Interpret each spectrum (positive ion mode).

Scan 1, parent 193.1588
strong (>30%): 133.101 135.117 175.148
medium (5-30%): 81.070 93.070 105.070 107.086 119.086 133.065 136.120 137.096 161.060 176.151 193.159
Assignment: Ion C13H21O+, likely [M+H]+ of C13H20O; structure open. (p = 0.80). Retention 3.5 min.
Assigned peaks: 81.070 C6H9+ | 93.070 C7H9+ | 105.070 C8H9+ (C5H12O lost) | 107.086 C8H11+ (C5H10O lost) | 119.086 C9H11+ (C4H10O lost) | 133.101 C10H13+ (C3H8O lost) | 135.117 C10H15+ (C3H6O lost) | 137.096 C9H13O+ (C4H8 lost) | 175.148 C13H19+ (H2O lost) | 193.159 C13H21O+ (precursor)
Candidates for C13H20O [M+H]+, with the chance of each: Ionone, CC(=O)C=CC1C(C)=CCCC1(C)C, p=10% | 1-(3-methyl-6-prop-1-en-2-ylcyclohex-2-en-1-yl)propan-2-one, C=C(C)C1CCC(C)=CC1CC(C)=O, p=5% | pseudoionone, CC(=O)C=CC=C(C)CCC=C(C)C, p=4% | other, p=81%

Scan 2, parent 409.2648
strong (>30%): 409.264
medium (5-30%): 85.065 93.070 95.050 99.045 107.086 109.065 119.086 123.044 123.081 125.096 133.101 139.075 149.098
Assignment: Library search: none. Formula: undetermined. By mass alone: 133.101 C10H13+, 125.096 C8H13O+, 123.081 C8H11O+, 123.044 C7H7O2+, 119.086 C9H11+, 109.065 C7H9O+, 107.086 C8H11+, 99.045 C5H7O2+, 95.050 C6H7O+, 93.070 C7H9+, 85.065 C5H9O+. Retention 3.5 min.

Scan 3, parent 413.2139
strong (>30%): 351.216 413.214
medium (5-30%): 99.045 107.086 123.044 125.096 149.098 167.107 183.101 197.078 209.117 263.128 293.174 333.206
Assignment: Ion C19H34NaO8+, likely [M+Na]+ of C19H34O8; structure open. This ion alone may not settle the call. (p = 0.90). Retention 3.6 min.
Assigned peaks: 99.045 C5H7O2+ | 107.086 C8H11+ | 123.044 C7H7O2+ | 125.096 C8H13O+ | 167.107 C10H15O2+ | 183.101 C10H15O3+ | 197.078 C8H14NaO4+ | 209.117 C12H17O3+ | 293.174 C17H25O4+ | 413.214 C19H34NaO8+ (precursor)

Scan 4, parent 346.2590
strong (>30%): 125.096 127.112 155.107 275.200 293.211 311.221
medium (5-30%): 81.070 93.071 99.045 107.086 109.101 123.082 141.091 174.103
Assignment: Ion C18H36NO5+, likely [M+NH4]+ of C18H32O5; structure open. (p = 0.88). Retention 3.5 min.
Assigned peaks: 81.070 C6H9+ | 99.045 C5H7O2+ | 107.086 C8H11+ | 109.101 C8H13+ | 125.096 C8H13O+ | 127.112 C8H15O+ | 141.091 C8H13O2+ | 155.107 C9H15O2+ | 275.200 C18H27O2+ (H9NO3 lost) | 293.211 C18H29O3+ (2 H2O + NH3 lost) | 311.221 C18H31O4+ (H2O + NH3 lost)

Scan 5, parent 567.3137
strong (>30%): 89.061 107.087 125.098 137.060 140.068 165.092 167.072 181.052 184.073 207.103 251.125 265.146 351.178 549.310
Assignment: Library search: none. Formula: undetermined. By mass alone: 165.092 C10H13O2+. Retention 3.5 min.

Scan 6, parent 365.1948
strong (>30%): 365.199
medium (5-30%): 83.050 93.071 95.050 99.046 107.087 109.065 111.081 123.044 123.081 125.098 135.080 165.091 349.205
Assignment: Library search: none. Formula: undetermined. By mass alone: 135.080 C9H11O+, 123.081 C8H11O+, 123.044 C7H7O2+, 111.081 C7H11O+, 109.065 C7H9O+, 95.050 C6H7O+, 83.050 C5H7O+. Retention 3.5 min.

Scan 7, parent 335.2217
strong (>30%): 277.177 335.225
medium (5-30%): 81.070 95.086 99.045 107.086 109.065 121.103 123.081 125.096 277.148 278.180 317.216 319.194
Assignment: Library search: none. Formula: undetermined. By mass alone: 125.096 C8H13O+, 123.081 C8H11O+, 109.065 C7H9O+, 107.086 C8H11+, 99.045 C5H7O2+, 95.086 C7H11+, 81.070 C6H9+. Retention 3.5 min.

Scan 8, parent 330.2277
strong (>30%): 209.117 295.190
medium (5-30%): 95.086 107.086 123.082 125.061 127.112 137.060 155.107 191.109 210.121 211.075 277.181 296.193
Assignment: Ion C17H32NO5+, likely [M+NH4]+ of C17H28O5; structure open. Much of the strong signal is not assigned to this ion. Retention 3.5 min.

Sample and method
Listed for the study as a whole: Homo sapiens, environmental samples
Mass spectrometer: Orbitrap (Q-Exactive)
Preparation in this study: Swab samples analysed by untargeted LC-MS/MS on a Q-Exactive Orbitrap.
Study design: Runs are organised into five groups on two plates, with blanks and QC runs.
Material: swab
Repository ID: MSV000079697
